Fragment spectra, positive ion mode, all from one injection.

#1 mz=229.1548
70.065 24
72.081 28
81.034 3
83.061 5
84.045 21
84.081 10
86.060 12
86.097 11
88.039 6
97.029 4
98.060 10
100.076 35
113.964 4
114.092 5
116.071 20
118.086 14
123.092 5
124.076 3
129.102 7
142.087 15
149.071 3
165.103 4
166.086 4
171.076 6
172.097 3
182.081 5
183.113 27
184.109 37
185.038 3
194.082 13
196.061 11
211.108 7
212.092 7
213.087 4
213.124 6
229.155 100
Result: Composition C11H21N2O3+; not identified further. Observed at 0.3 min.
Peaks: 70.065 C4H8N+ | 72.081 C4H10N+ | 81.034 C5H5O+ | 83.061 C4H7N2+ | 84.045 C4H6NO+ | 84.081 C5H10N+ | 86.060 C4H8NO+ | 86.097 C5H12N+ | 88.039 C3H6NO2+ | 97.029 C5H5O2+ | 98.060 C5H8NO+ | 100.076 C5H10NO+ | 114.092 C6H12NO+ | 116.071 C5H10NO2+ | 118.086 C5H12NO2+ | 123.092 C7H11N2+ | 124.076 C7H10NO+ | 129.102 C6H13N2O+ | 142.087 C7H12NO2+ loss of C4H9NO | 149.071 C8H9N2O+ loss of C3H12O2 | 165.103 C9H13N2O+ loss of C2H8O2 | 166.086 C9H12NO2+ loss of C2H9NO | 171.076 C7H11N2O3+ loss of C4H10 | 172.097 C8H14NO3+ loss of C3H7N | 183.113 C9H15N2O2+ loss of C2H6O | 213.124 C10H17N2O3+ loss of CH4 | 229.155 precursor

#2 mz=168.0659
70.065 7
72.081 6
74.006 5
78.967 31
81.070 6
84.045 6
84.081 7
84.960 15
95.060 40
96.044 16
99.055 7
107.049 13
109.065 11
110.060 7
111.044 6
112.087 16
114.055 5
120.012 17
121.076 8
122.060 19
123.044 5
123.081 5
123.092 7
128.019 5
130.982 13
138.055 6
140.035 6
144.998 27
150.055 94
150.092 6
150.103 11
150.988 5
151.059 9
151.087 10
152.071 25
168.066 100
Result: Likely formula C8H9NO3 ([M+H]+, ion C8H10NO3+). Observed at 0.3 min.

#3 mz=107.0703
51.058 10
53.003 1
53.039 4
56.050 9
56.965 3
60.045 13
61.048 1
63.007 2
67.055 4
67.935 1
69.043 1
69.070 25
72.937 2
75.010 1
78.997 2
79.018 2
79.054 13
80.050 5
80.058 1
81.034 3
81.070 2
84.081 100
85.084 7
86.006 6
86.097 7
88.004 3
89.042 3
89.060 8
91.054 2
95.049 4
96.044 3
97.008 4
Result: Fragments with one fitting formula: 89.060 C4H9O2+, 84.081 C5H10N+, 69.070 C5H9+, 60.045 C2H6NO+, 56.050 C3H6N+. Often a marker: 84.081 (lysine or pipecolate immonium); isomers are possible. Observed at 0.3 min.

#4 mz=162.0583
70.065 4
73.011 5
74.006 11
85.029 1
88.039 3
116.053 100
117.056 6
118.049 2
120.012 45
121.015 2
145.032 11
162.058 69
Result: Tentatively S-allyl-L-cysteine, C=CCSCC(N)C(=O)O (C6H11NO2S, [M+H]+). Likely class: Carboxylic acids and derivatives. Observed at 0.3 min.
Chance of each structure for C6H11NO2S [M+H]+: S-allyl-L-cysteine, C=CCSCC(N)C(=O)O: 0.58 | 6-methylthiomorpholine-3-carboxylic acid, CC1CNC(C(=O)O)CS1: 0.05 | 5-methylthiomorpholine-3-carboxylic acid, CC1CSCC(C(=O)O)N1: 0.03 | something else: 0.34
Peaks: 73.011 C3H5S+ loss of C3H7NO2 | 74.006 C2H4NS+ loss of C4H8O2 | 116.053 C5H10NS+ loss of CH2O2 | 120.012 C3H6NO2S+ loss of C3H6 | 145.032 C6H9O2S+ loss of NH3 | 162.058 precursor

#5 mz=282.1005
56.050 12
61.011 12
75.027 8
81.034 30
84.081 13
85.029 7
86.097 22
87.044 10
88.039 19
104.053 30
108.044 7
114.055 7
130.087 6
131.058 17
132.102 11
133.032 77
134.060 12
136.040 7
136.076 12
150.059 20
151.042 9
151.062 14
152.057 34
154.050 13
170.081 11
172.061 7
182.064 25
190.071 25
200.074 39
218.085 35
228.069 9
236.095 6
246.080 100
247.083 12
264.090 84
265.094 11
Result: Likely formula C10H19NO6S ([M+H]+, ion C10H20NO6S+). Observed at 0.3 min.
Chance of each structure for C10H19NO6S [M+H]+: CSCCC(NCC(=O)C(O)C(O)CO)C(=O)O: 0.12 | something else: 0.88
Peaks: 56.050 C3H6N+ | 61.011 C2H5S+ | 75.027 C3H7S+ | 81.034 C5H5O+ | 84.081 C5H10N+ | 85.029 C4H5O2+ | 86.097 C5H12N+ | 87.044 C4H7O2+ | 88.039 C3H6NO2+ | 104.053 C4H10NS+ | 108.044 C6H6NO+ | 114.055 C5H8NO2+ | 130.087 C6H12NO2+ | 132.102 C6H14NO2+ | 133.032 C5H9O2S+ | 134.060 C8H8NO+ | 136.040 C7H6NO2+ | 136.076 C8H10NO+ | 150.059 C5H12NO2S+ | 151.042 C5H11O3S+ | 154.050 C7H8NO3+ | 170.081 C8H12NO3+ | 172.061 C7H10NO4+ | 182.064 C9H12NOS+ | 190.071 C7H12NO5+ loss of C3H8OS | 200.074 C9H14NO2S+ loss of CH6O4 | 218.085 C9H16NO3S+ loss of CH2O2 + H2O | 228.069 C10H14NO3S+ loss of 3 H2O | 236.095 C9H18NO4S+ loss of CH2O2 | 246.080 C10H16NO4S+ loss of 2 H2O | 264.090 C10H18NO5S+ loss of H2O

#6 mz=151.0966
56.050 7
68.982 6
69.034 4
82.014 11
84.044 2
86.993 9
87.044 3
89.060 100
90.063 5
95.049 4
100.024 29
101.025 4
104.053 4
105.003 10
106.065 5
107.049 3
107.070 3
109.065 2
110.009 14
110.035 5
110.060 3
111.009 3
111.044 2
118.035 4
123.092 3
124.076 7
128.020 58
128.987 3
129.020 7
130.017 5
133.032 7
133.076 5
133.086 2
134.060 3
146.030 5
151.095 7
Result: Likely Triethylene glycol, OCCOCCOCCO (C6H14O4, [M+H]+). Observed at 0.4 min.

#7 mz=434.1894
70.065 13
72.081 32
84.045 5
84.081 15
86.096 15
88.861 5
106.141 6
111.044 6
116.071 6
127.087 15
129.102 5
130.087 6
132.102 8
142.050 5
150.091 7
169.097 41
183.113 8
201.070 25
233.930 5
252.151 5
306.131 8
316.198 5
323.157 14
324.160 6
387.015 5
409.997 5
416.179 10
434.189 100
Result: Tentative composition C17H32N5O4S2+. Observed at 0.4 min.
Peaks: 70.065 C4H8N+ | 72.081 C4H10N+ | 84.045 C4H6NO+ | 84.081 C5H10N+ | 86.096 C5H12N+ | 111.044 C6H7O2+ | 116.071 C5H10NO2+ | 127.087 C6H11N2O+ | 129.102 C6H13N2O+ | 130.087 C6H12NO2+ | 132.102 C6H14NO2+ | 142.050 C6H8NO3+ | 150.091 C9H12NO+ | 169.097 C8H13N2O2+ | 183.113 C9H15N2O2+ | 306.131 C12H24N3O2S2+ | 316.198 C13H26N5O4+ | 323.157 C12H27N4O2S2+ | 416.179 C17H30N5O3S2+ loss of H2O | 434.189 precursor

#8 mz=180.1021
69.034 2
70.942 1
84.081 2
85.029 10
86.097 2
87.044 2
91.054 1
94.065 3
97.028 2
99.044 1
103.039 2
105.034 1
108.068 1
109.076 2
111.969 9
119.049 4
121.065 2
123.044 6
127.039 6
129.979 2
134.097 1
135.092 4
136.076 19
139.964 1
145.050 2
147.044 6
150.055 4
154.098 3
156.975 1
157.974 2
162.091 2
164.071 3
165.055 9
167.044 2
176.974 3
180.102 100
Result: Precursor loses H2O to 162.091. Fragments with one fitting formula: 136.076 C8H10NO+, 135.092 C8H11N2+, 134.097 C9H12N+, 123.044 C7H7O2+, 121.065 C8H9O+, 109.076 C6H9N2+, 99.044 C5H7O2+, 97.028 C5H5O2+, 94.065 C6H8N+, 91.054 C7H7+, 87.044 C4H7O2+, 86.097 C5H12N+, 85.029 C4H5O2+, 84.081 C5H10N+, 69.034 C4H5O+. Often a marker: 136.076 (tyrosine immonium); isomers are possible. Observed at 0.4 min.

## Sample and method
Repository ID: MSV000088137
